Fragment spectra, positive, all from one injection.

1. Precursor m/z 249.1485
107.085:37[C8H11+] 147.117:38[C11H15+] 163.148:37[C12H19+ loss of C3H2O3] 171.117:37[C13H15+ loss of C2H6O3] 175.112:50[C12H15O+ loss of C3H6O2] 189.128:66[C13H17O+ loss of C2H4O2] 189.164:40 203.179:50 213.164:85 217.122:75[C14H17O2+ loss of CH4O] 218.147:100 231.138:42[C15H19O2+ loss of H2O] 231.175:86 249.148:86[C15H21O3+ (precursor)]
Which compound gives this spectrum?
Likely formula C15H20O3 ([M+H]+, ion C15H21O3+). Confidence 0.94. Elutes at 19.8 min.

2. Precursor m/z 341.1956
113.023:7[C5H5O3+] 141.091:4[C8H13O2+] 145.050:7[C6H9O4+] 197.154:16[C12H21O2+] 207.102:100[C12H15O3+] 235.097:42 253.107:9[C13H17O5+ loss of C5H12O] 267.123:41[C14H19O5+ loss of C4H10O] 291.195:4
Annotation?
Likely formula C18H28O6 ([M+H]+, ion C18H29O6+). Confidence 0.88. Elutes at 19.8 min.

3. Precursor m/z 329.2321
98.984:100 109.101:28[C8H13+] 121.101:19[C9H13+] 135.117:30[C10H15+] 209.190:19[C14H25O+] 233.190:21[C16H25O+ loss of C2H8O4] 241.122:18 251.143:20 251.201:62[C16H27O2+ loss of C2H6O3] 261.185:45[C17H25O2+ loss of CH8O3] 269.153:35 279.196:73[C17H27O3+ loss of CH6O2] 297.206:97[C17H29O4+ loss of CH4O] 311.165:32
Which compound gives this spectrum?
Likely formula C18H32O5 ([M+H]+, ion C18H33O5+). Confidence 0.70. Elutes at 19.8 min.

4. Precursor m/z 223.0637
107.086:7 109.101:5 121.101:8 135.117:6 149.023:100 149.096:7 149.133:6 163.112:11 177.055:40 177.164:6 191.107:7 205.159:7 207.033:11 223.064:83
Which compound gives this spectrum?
By mass alone: 107.086 C8H11+. Elutes at 19.9 min.

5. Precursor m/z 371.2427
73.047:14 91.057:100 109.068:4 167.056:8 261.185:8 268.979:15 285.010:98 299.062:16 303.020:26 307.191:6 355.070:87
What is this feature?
Reads as siloxane background ion. Confidence 0.95. Elutes at 19.9 min.

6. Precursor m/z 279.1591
57.070:6[C4H9+] 149.023:100[C8H5O3+] 205.123:5[C13H17O2+ loss of C3H6O2] 219.139:6[C14H19O2+ loss of C2H4O2] 247.133:8[C15H19O3+ loss of CH4O] 261.185:4 279.158:10[C16H23O4+ (precursor)]
Best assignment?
Likely formula C16H22O4 ([M+H]+, ion C16H23O4+). Class: Benzene and substituted derivatives. Confidence 1.00. Elutes at 19.9 min.
Candidates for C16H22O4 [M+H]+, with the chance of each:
Dibutyl phthalate, CCCCOC(=O)c1ccccc1C(=O)OCCCC, p=0.30
Diisobutyl phthalate, CC(C)COC(=O)c1ccccc1C(=O)OCC(C)C, p=0.08
Dibutyl terephthalate, CCCCOC(=O)c1ccc(C(=O)OCCCC)cc1, p=0.05
something else, p=0.57

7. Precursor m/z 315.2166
81.070:10[C6H9+] 95.086:13[C7H11+] 109.101:14[C8H13+] 111.044:13[C6H7O2+] 121.101:12[C9H13+] 149.060:21[C9H9O2+] 153.091:9[C9H13O2+] 209.190:25[C14H25O+] 225.043:9 237.185:25[C15H25O2+ loss of C2H6O3] 265.180:31[C16H25O3+ loss of CH6O2] 265.216:12 283.190:100[C16H27O4+ loss of CH4O] 297.185:10
Which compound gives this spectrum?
Likely formula C17H30O5 ([M+H]+, ion C17H31O5+). Confidence 0.90. Elutes at 19.9 min.

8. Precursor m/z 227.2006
69.034:49[C4H5O+] 69.070:37[C5H9+] 81.070:45[C6H9+] 83.086:39[C6H11+] 95.086:70[C7H11+] 107.086:47[C8H11+] 109.101:44[C8H13+] 121.101:51[C9H13+] 135.117:100 143.086:37 149.133:70[C11H17+ loss of C3H10O2] 177.127:65 177.164:65[C13H21+ loss of CH6O2] 195.138:94
What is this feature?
Composition C14H27O2+; not identified further. Confidence 1.00. Elutes at 19.9 min.

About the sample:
Listed for the study as a whole: Synechococcus, environmental samples
Mass spectrometer: Q Exactive HF
Preparation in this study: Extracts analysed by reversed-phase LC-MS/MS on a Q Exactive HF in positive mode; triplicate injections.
Method: positive mode LC-MS/MS, Q Exactive HF
Title: DOM Interlab-LCMS 2021 - Lab24
